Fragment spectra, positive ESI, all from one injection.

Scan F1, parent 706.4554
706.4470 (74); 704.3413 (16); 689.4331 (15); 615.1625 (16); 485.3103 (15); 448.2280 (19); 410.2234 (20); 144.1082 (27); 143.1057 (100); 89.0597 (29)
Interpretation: Fragments with one fitting formula: 89.0597 C4H9O2+. Commonly read as 89.0597 (polyethylene glycol unit), though other structures fit. No confident formula. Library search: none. Retention 265 s.

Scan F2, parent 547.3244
547.3264 (65) C32H43N4O4+ (precursor); 301.1885 (10); 300.1822 (49) C18H24N2O2+•; 299.1737 (100) C18H23N2O2+; 221.1397 (8); 199.1236 (9) C13H15N2+; 177.1112 (9); 146.0953 (10) C10H12N+; 133.0854 (25); 89.0592 (15)
Interpretation: Best ion formula, uncertain: C32H43N4O4+. A better scan would help confirm this. Estimated probability 0.73. Retention 244 s.

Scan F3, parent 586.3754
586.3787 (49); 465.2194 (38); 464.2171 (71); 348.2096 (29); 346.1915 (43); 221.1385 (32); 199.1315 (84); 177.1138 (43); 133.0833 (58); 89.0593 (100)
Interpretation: Best ion formula, uncertain: C27H56NO12+. A better scan would help confirm this. Retention 245 s.

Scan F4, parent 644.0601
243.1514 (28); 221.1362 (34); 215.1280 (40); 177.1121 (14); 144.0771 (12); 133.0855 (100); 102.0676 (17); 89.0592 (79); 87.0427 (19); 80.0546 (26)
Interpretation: Best ion formula, uncertain: C25H20BrN9NaO6+. Retention 236 s.

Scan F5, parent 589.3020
589.3029 (100) C33H41N4O6+ (precursor); 467.2357 (19); 466.2334 (76) C26H32N3O5+; 465.2241 (41); 464.2167 (41) C26H30N3O5+; 421.2346 (12); 406.2115 (17) C24H28N3O3+; 346.1913 (28) C22H24N3O+; 333.1839 (13) C23H25O2+; 299.1389 (44) C17H19N2O3+
Interpretation: C33H41N4O6+; most likely C33H40N4O6 as [M+H]+. No structure assigned. Likely class: Tetrapyrroles and derivatives. Estimated probability 0.84. Retention 249 s.
Chance of each structure for C33H40N4O6 [M+H]+: CC=C1C(=CC2=NC(=Cc3[nH]c(CC4NC(=O)C(CC)=C4C)c(C)c3CCC(=O)O)C(CCC(=O)O)=C2C)NC(=O)C1C (in silico), p=13%; other, p=87%

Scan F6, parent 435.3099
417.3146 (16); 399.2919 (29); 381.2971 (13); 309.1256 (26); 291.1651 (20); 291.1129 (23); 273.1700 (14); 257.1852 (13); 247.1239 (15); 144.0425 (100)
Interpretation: Ion formula C26H43O5+; adduct and structure open. A better scan would help confirm this. Retention 239 s.

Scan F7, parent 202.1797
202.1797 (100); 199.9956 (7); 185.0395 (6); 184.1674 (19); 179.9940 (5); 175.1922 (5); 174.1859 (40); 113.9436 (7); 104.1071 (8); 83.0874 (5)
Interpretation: Ion formula C11H24NO2+; adduct and structure open. A better scan would help confirm this. Retention 258 s.

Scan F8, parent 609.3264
609.3286 (100) C33H45N4O7+ (precursor); 607.3117 (24); 589.3027 (30); 303.1658 (36) C12H23N4O5+; 301.1564 (30); 293.1852 (72) C16H25N2O3+; 291.1722 (28); 180.1024 (37) C10H14NO2+; 168.1004 (30) C7H12N4O+•; 166.0841 (70)
Interpretation: C33H45N4O7+; most likely C33H44N4O7 as [M+H]+. No structure assigned. Likely class: Tetrapyrroles and derivatives. A better scan would help confirm this. Estimated probability 0.80. Retention 252 s.
Chance of each structure for C33H44N4O7 [M+H]+: CCC1=C(C)C(Cc2[nH]c(Cc3[nH]c(CC4NC(=O)C(C)=C4CCO)c(C)c3CCC(=O)O)c(CCC(=O)O)c2C)NC1=O, p=22%; CC=C1C(=O)NC(Cc2[nH]c(Cc3[nH]c(=CC4NC(=O)C(C)C4CC)c(=CO)c3CCC(=O)O)c(CCC(=O)O)c2C)C1C, p=3%; CCC1C(=O)NC(Cc2[nH]c(Cc3[nH]c(C=C4NC(=O)C(C)C4CC)c(C)c3CCC(=O)O)c(CCC(=O)O)c2C)C1=CO, p=3%; other, p=72%

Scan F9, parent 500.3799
500.3794 (26) C24H54NO9+ (precursor); 484.3649 (20); 483.3540 (100) C24H51O9+; 441.1938 (20); 439.2299 (15); 233.1735 (42) C12H25O4+; 175.1329 (28) C9H19O3+; 118.0927 (18); 117.0898 (86) C6H13O2+; 89.0573 (19)
Interpretation: [M+NH4]+ of C24H50O9; probably PPG (8), CC(O)COC(C)COC(C)COC(C)COC(C)COC(C)COC(C)COC(C)CO or a near isomer. Likely class: Organooxygen compounds. A better scan would help confirm this. Estimated probability 0.86. Retention 262 s.
Chance of each structure for C24H50O9 [M+NH4]+: PPG (8), CC(O)COC(C)COC(C)COC(C)COC(C)COC(C)COC(C)COC(C)CO, p=41%; CC(O)COC(C)COC(C)COC(C)COCC(C)OCC(C)OCC(C)OCC(C)O, p=7%; OCCCOCCCOCCCOCCCOCCCOCCCOCCCOCCCO, p=3%; other, p=49%

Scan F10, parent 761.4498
761.4565 (22) C35H69O17+ (precursor); 759.4133 (16); 743.4705 (14); 562.3035 (13); 433.7663 (12); 344.1706 (18); 319.0559 (11); 304.1292 (12) C17H20O5+•; 215.1276 (100) C11H19O4+; 133.0897 (12)
Interpretation: C35H69O17+; most likely C35H68O17 as [M+H]+. No structure assigned. A better scan would help confirm this. Estimated probability 0.85. Retention 241 s.
Chance of each structure for C35H68O17 [M+H]+: O=C(O)CCCCCCCC(=O)OCCOCCOCCOCCOCCOCCOCCOCCOCCOCCOCCOCCOCCO (in silico), p=15%; other, p=85%

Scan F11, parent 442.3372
426.3124 (13); 425.3123 (100) C21H45O8+; 331.1311 (13); 301.1552 (11); 233.1721 (25); 175.1308 (14); 155.1083 (13); 126.0908 (11); 117.0908 (58) C6H13O2+; 115.0745 (14) C6H11O2+
Interpretation: [M+NH4]+ of C21H44O8; a weak lead is PPG (7), CC(O)COC(C)COC(C)COC(C)COC(C)COC(C)COC(C)CO or something close to it. Estimated probability 0.58. Retention 241 s.
Chance of each structure for C21H44O8 [M+NH4]+: PPG (7), CC(O)COC(C)COC(C)COC(C)COC(C)COC(C)COC(C)CO, p=31%; other, p=69%

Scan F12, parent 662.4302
662.4265 (51) C30H64NO14+ (precursor); 660.8769 (19); 659.3148 (13); 333.2073 (10); 187.1356 (12) C13H17N+•; 177.1086 (12); 144.1133 (17); 143.1068 (100) C8H15O2+; 133.0873 (19); 89.0567 (13)
Interpretation: Ion formula C30H64NO14+; adduct and structure open. A better scan would help confirm this. Estimated probability 0.93. Retention 263 s.

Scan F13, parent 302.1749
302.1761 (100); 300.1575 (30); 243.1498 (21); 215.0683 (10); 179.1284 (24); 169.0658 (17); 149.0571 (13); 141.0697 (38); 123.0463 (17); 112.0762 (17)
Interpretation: Best ion formula, uncertain: C18H24NO3+. Retention 256 s.

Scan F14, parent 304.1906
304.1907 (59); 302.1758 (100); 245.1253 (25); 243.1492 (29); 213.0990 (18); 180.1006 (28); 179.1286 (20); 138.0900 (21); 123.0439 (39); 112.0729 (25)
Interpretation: Best ion formula, uncertain: C18H26NO3+. Retention 257 s.

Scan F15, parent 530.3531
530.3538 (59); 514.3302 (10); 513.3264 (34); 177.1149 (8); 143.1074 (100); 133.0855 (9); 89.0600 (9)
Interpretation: Ion formula C24H52NO11+; adduct and structure open. A better scan would help confirm this. Retention 257 s.

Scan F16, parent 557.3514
555.7802 (13); 555.3013 (11); 520.3076 (14); 299.1779 (11) C23H23+; 275.1914 (9); 144.1029 (12); 143.1057 (100) C8H15O2+; 133.0850 (37) C6H13O3+; 89.0602 (19) C4H9O2+; 87.0437 (10) C4H7O2+
Interpretation: Ion formula C26H53O12+; adduct and structure open. A better scan would help confirm this. Estimated probability 0.96. Retention 259 s.

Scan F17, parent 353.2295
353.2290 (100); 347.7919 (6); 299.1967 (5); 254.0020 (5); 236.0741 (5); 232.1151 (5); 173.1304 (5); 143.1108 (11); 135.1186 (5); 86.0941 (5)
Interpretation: Mass differences fit 3 H2O to 299.1967. No confident formula. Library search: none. Retention 247 s.

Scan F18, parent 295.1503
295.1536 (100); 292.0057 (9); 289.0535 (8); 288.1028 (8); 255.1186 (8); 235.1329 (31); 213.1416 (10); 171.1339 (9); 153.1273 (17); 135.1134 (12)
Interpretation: Fragments with one fitting formula: 153.1273 C10H17O+. No confident formula. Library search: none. Retention 259 s.

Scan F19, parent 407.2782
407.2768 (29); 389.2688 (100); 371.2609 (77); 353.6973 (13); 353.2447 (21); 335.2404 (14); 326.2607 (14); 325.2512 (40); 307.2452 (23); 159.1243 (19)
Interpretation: C24H39O5+; most likely C24H38O5 as [M+H]+. No structure assigned. Retention 255 s.

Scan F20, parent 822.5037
822.5068 (100) C37H76NO18+ (precursor); 805.4677 (13); 550.8322 (6); 303.1829 (10) C18H25NO3+•; 259.1535 (17) C13H23O5+; 216.1326 (6); 215.1270 (69) C11H19O4+; 197.1170 (6) C11H17O3+; 133.0871 (7); 89.0593 (14) C4H9O2+
Interpretation: C37H76NO18+; most likely C37H72O18 as [M+NH4]+. No structure assigned. A better scan would help confirm this. Estimated probability 0.86. Retention 242 s.
Chance of each structure for C37H72O18 [M+NH4]+: O=C(O)CCCCCCCC(=O)OCCOCCOCCOCCOCCOCCOCCOCCOCCOCCOCCOCCOCCOCCO (in silico), p=16%; other, p=84%

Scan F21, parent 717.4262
717.4324 (17) C33H65O16+ (precursor); 699.4103 (20); 582.3535 (8); 369.0966 (7); 216.1274 (11); 215.1283 (100) C11H19O4+; 177.1091 (8); 133.0834 (18); 89.0595 (20) C4H9O2+; 81.0339 (7) C5H5O+
Interpretation: C33H65O16+; most likely C33H64O16 as [M+H]+. No structure assigned. A better scan would help confirm this. Estimated probability 0.91. Retention 237 s.
Chance of each structure for C33H64O16 [M+H]+: O=C(O)CCCCCCCC(=O)OCCOCCOCCOCCOCCOCCOCCOCCOCCOCCOCCOCCO (in silico), p=19%; other, p=81%

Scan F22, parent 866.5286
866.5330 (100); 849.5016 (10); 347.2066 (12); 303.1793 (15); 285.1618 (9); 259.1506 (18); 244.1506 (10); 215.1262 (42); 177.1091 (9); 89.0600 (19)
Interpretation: Ion formula C39H80NO19+; adduct and structure open. A better scan would help confirm this. Retention 244 s.

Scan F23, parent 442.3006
442.3005 (22) C20H44NO9+ (precursor); 439.1800 (5); 426.2713 (6) C19H40NO9+; 425.2759 (27) C20H41O9+; 425.2336 (6); 381.1885 (9); 144.1099 (8); 143.1058 (100) C8H15O2+ from *CCOC(=O)CCCCC; 90.0644 (7); 89.0590 (6) C4H9O2+ from *CCOCCO
Interpretation: Likely CCCCCC(=O)OCCOCCOCCOCCOCCOCCOCCO (C20H40O9, [M+NH4]+). Likely class: Fatty Acyls. A better scan would help confirm this. Estimated probability 0.70. Retention 251 s.
Chance of each structure for C20H40O9 [M+NH4]+: CCCCCC(=O)OCCOCCOCCOCCOCCOCCOCCO, p=70%; other, p=30%

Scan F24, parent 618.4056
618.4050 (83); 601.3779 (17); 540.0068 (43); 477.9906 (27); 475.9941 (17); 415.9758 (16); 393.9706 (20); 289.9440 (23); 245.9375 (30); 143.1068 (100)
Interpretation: Ion formula C28H60NO13+; adduct and structure open. A better scan would help confirm this. Much of the strong signal is not assigned to this ion. Retention 261 s.

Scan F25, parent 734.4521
734.4545 (94) C33H68NO16+ (precursor); 717.4196 (15); 303.1798 (21) C15H27O6+; 301.1496 (5) C11H25O9+; 259.1534 (21) C13H23O5+; 216.1299 (19); 215.1285 (100) C11H19O4+; 197.1192 (7); 177.1092 (7); 133.0882 (6)
Interpretation: C33H68NO16+; most likely C33H64O16 as [M+NH4]+. No structure assigned. Estimated probability 0.90. Retention 239 s.
Chance of each structure for C33H64O16 [M+NH4]+: O=C(O)CCCCCCCC(=O)OCCOCCOCCOCCOCCOCCOCCOCCOCCOCCOCCOCCO (in silico), p=19%; other, p=81%

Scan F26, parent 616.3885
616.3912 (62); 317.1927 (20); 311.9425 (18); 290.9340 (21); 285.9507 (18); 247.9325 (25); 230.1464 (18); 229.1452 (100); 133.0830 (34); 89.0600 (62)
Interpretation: Ion formula C28H58NO13+; adduct and structure open. A better scan would help confirm this. Much of the strong signal is not assigned to this ion. Retention 245 s.

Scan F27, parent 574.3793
574.3776 (59) C26H56NO12+ (precursor); 558.3494 (8) C25H52NO12+; 557.3536 (23) C26H53O12+; 144.1099 (7); 143.1060 (100) C8H15O2+; 133.0848 (15) C6H13O3+; 89.0607 (7)
Interpretation: [M+NH4]+ of C26H52O12; best candidate, uncertain: CCCCCC(=O)OCCOCCOCCOCCOCCOCCOCCOCCOCCOCCO. Likely class: Fatty Acyls. Estimated probability 0.67. Retention 259 s.
Chance of each structure for C26H52O12 [M+NH4]+: CCCCCC(=O)OCCOCCOCCOCCOCCOCCOCCOCCOCCOCCO, p=67%; CCC(C)(C)C(=O)OCCOCCOCCOCCOCCOCCOCCOCCOCCOCCO, p=4%; other, p=29%

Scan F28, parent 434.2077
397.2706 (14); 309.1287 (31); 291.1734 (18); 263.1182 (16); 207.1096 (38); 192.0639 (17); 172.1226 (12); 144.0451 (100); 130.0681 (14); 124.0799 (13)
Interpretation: Best ion formula, uncertain: C25H28N3O4+. A better scan would help confirm this. Retention 241 s.

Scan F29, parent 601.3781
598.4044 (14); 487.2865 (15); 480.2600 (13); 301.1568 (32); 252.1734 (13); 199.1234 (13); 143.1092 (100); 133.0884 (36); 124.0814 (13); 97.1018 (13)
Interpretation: Best ion formula, uncertain: C28H57O13+. A better scan would help confirm this. Much of the strong signal is not assigned to this ion. Retention 261 s.

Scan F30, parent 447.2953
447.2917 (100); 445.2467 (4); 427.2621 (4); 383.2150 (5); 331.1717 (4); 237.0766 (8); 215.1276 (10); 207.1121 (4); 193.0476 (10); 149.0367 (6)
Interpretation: No confident formula. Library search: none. Retention 243 s.

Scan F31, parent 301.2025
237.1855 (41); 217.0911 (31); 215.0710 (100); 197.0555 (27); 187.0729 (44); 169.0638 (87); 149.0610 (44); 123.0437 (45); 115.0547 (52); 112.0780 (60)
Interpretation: Best ion formula, uncertain: C16H29O5+. A better scan would help confirm this. Much of the strong signal is not assigned to this ion. Retention 258 s.

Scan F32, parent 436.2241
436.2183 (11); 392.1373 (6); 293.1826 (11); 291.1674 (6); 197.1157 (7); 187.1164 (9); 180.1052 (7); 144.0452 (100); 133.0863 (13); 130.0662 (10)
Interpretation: Best ion formula, uncertain: C25H30N3O4+. A better scan would help confirm this. Retention 243 s.

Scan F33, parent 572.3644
572.3644 (41) C26H54NO12+ (precursor); 229.1430 (100) C12H21O4+; 219.1220 (19) C10H19O5+; 177.1117 (52) C8H17O4+; 146.0948 (24); 133.0856 (93) C6H13O3+; 125.0966 (18) C8H13O+; 124.0806 (49); 102.0670 (28); 89.0602 (66) C4H9O2+
Interpretation: Best ion formula, uncertain: C26H54NO12+. Estimated probability 0.58. Retention 243 s.

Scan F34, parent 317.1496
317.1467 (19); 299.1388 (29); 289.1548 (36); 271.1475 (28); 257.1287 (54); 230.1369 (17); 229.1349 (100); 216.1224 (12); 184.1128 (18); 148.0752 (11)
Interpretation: C17H21N2O4+; most likely C17H20N2O4 as [M+H]+. No structure assigned. Retention 240 s.

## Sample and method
Sample origin: Homo sapiens
Acquired on: maXis impact HD
Method: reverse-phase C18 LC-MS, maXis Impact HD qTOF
Extract: 90% ethanol-water
Material: stool (fecal swab)
Project: American Gut Phase 1 - Metabolomics
